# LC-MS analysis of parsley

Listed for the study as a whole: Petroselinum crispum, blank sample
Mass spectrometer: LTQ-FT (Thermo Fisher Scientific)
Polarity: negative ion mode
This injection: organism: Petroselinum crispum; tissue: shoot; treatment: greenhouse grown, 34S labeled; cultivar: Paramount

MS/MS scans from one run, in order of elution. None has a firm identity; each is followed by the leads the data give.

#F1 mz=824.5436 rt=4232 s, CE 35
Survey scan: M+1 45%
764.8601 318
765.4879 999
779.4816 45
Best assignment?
Ion formula probably C45H79NO10P-.

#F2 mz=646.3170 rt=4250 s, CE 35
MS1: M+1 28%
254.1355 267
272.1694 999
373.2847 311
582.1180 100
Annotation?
Tentative formulas, best first: C33H48N3O8S- (75% of fragment height).

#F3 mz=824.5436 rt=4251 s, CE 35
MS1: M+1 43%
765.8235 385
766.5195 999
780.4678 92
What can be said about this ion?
Ion formula probably C45H79NO10P-. A better scan would help confirm this.
